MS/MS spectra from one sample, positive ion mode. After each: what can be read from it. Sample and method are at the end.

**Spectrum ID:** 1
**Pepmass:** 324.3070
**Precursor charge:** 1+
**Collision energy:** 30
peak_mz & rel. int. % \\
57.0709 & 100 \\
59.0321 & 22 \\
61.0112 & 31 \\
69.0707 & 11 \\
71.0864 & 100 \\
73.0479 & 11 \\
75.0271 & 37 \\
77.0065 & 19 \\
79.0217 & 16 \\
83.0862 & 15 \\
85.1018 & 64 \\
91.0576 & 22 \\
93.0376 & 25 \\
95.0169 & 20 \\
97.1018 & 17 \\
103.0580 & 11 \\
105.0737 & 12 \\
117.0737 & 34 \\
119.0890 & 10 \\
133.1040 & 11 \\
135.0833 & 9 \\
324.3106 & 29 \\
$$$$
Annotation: Small ions: 97.1018 C7H13+, 85.1018 C6H13+, 71.0864 C5H11+. tR 18.5 min.

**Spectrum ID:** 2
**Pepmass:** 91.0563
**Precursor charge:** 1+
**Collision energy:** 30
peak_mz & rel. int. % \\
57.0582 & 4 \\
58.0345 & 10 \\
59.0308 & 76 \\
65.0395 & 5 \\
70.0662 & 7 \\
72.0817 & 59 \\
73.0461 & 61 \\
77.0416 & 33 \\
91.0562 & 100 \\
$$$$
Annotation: Neutral losses: H2O to 73.0461, CH4O to 59.0308. tR 18.5 min.

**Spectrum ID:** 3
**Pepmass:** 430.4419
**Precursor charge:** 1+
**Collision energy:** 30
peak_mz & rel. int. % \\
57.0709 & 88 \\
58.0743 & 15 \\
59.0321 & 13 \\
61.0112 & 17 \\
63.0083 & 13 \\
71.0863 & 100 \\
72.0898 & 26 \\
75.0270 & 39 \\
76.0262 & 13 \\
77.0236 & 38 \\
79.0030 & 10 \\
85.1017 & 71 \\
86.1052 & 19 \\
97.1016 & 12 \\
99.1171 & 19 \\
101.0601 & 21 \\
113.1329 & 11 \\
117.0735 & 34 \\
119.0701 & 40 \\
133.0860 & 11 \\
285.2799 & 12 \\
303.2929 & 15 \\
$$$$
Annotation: Small ions: 119.0701 C5H11O3+, 85.1017 C6H13+, 71.0863 C5H11+. tR 18.5 min.

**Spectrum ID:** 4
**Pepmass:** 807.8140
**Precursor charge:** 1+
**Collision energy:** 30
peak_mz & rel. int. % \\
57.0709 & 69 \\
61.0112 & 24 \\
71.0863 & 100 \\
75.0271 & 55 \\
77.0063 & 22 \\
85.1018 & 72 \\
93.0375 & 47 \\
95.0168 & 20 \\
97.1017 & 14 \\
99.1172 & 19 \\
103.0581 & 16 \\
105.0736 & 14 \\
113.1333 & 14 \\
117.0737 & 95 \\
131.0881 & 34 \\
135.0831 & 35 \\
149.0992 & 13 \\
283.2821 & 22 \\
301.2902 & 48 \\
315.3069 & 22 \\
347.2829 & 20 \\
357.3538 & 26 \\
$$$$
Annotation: Small ions: 99.1172 C7H15+, 85.1018 C6H13+, 71.0863 C5H11+. tR 18.5 min.

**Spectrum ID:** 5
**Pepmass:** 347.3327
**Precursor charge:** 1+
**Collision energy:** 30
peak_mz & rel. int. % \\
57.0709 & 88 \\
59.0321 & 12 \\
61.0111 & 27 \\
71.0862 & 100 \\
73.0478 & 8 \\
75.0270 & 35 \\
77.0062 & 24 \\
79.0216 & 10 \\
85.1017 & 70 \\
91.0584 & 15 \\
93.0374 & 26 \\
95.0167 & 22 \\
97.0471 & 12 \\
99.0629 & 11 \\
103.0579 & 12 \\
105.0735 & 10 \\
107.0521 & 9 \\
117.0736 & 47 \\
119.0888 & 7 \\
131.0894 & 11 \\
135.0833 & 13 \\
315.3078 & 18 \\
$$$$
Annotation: Neutral losses: CH4O to 315.3078. Small ions: 85.1017 C6H13+, 71.0862 C5H11+. tR 18.5 min.

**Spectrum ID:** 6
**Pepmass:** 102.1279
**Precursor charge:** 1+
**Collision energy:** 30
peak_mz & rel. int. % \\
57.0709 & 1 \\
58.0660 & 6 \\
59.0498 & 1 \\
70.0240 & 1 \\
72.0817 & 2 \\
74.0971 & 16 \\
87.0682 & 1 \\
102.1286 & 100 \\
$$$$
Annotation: Neutral losses: C2H4 to 74.0971. [M+H]+ of C6H15N, probably Triethylamine, CCN(CC)CC. Likely class: Organonitrogen compounds. Estimated probability 0.77. tR 18.5 min.
Candidates for C6H15N [M+H]+, with the chance of each: Triethylamine, CCN(CC)CC (77%); something else (23%)

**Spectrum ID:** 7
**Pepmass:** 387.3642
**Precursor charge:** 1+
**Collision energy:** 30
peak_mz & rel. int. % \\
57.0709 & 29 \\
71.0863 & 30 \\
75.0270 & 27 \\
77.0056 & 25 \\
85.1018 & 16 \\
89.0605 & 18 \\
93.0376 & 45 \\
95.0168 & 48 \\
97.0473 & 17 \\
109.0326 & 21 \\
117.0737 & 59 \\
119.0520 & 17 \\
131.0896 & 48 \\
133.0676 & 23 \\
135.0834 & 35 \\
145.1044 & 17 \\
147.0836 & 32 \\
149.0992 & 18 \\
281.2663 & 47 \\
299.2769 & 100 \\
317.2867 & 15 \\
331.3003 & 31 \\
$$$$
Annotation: Small ions: 89.0605 C4H9O2+, 85.1018 C6H13+, 71.0863 C5H11+. tR 18.5 min.

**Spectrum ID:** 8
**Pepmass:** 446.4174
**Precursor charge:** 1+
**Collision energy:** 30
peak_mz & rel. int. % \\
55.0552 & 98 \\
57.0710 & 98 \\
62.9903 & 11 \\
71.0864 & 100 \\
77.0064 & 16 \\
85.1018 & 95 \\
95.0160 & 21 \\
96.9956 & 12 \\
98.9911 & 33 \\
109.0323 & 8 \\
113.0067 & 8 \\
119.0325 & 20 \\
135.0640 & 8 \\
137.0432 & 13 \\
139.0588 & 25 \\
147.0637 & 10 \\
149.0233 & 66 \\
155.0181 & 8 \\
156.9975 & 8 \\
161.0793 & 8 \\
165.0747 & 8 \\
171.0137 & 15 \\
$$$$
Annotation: Small ions: 85.1018 C6H13+. tR 18.5 min.

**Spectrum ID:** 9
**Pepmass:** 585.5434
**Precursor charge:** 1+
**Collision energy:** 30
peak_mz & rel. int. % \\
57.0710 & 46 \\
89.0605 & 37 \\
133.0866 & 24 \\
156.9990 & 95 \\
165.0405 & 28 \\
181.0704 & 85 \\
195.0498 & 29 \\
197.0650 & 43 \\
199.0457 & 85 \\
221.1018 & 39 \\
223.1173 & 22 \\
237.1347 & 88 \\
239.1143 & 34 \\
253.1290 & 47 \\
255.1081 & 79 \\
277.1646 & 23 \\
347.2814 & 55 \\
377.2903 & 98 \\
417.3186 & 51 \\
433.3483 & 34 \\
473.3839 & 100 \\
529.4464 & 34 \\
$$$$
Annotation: Small ions: 133.0866 C6H13O3+, 89.0605 C4H9O2+. tR 18.5 min.

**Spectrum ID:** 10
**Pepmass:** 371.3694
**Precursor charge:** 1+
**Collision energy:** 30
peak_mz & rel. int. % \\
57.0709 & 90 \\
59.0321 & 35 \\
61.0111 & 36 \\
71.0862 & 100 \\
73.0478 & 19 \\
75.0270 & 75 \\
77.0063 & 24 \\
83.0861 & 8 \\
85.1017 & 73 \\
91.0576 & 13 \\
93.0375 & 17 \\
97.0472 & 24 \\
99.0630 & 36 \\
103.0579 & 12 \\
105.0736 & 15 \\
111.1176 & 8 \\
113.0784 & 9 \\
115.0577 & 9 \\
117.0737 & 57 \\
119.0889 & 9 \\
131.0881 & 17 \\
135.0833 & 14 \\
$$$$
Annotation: Small ions: 111.1176 C8H15+, 85.1017 C6H13+, 71.0862 C5H11+. tR 18.5 min.

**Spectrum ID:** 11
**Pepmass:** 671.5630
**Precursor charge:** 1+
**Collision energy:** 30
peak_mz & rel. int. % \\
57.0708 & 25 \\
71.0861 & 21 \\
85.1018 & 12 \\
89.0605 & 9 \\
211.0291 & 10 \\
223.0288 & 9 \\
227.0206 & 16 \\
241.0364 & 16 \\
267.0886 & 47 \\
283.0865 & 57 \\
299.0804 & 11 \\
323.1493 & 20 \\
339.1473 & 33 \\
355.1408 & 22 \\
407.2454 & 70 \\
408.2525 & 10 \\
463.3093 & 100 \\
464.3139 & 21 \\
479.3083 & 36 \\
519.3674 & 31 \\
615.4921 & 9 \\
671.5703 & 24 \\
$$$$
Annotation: Best ion formula, uncertain: C40H79O5S+. The call may need more than this one scan. Much of the strong signal is not assigned to this ion. tR 18.6 min.

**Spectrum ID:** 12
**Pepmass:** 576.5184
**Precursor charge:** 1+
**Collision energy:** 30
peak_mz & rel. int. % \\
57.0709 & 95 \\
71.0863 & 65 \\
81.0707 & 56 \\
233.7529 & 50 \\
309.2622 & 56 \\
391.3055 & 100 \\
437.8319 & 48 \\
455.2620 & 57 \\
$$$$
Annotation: Best ion formula, uncertain: C33H70NO6+. Estimated probability 0.51. tR 18.6 min.
Candidates for C33H66O6 [M+NH4]+, with the chance of each: CCCCCCCCCCCCCCC(CCCCCCCCCCCC)OC1OC(CO)C(O)C(O)C1O (16%); 2-heptacosoxy-6-(hydroxymethyl)oxane-3,4,5-triol, CCCCCCCCCCCCCCCCCCCCCCCCCCCOC1OC(CO)C(O)C(O)C1O (4%); something else (80%)

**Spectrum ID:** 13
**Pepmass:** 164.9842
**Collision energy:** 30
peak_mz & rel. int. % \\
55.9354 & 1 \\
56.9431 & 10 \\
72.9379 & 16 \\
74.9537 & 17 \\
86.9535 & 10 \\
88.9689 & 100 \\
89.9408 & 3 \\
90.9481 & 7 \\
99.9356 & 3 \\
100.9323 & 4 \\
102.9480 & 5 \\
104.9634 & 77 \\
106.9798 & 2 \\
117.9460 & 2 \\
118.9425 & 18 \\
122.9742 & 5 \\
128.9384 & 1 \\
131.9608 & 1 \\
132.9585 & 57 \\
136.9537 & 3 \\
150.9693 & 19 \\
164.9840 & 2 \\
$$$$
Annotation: Likely inorganic or metal-containing ion. Estimated probability 0.80. tR 18.6 min.

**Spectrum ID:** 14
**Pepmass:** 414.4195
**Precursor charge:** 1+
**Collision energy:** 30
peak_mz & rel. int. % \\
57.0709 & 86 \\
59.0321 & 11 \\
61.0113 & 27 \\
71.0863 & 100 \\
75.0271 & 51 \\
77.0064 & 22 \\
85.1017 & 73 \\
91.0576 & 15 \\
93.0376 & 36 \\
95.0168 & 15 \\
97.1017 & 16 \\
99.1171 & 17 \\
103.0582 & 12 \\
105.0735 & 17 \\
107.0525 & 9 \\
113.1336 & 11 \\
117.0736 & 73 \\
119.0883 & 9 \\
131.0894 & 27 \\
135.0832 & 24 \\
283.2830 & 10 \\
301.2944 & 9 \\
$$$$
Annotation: Small ions: 99.1171 C7H15+, 85.1017 C6H13+, 71.0863 C5H11+. tR 18.6 min.

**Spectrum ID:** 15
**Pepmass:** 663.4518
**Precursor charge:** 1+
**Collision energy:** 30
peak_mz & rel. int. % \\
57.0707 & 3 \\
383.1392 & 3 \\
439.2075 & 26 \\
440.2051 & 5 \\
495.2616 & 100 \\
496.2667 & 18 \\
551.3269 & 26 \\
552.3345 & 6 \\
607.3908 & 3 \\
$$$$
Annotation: Best ion formula, uncertain: C42H64O4P+. The call may need more than this one scan. tR 18.6 min.

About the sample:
Source: Homo sapiens
MS platform: Agilent 6545 QTOF
Preparation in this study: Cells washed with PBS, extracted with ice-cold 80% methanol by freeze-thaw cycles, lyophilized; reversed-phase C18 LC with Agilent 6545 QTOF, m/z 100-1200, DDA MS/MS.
Strain: MDA-MB-231
Genotype: KDM2B knockdown (shKDM2B)
Extract: 80% methanol
Material: breast cancer cells
This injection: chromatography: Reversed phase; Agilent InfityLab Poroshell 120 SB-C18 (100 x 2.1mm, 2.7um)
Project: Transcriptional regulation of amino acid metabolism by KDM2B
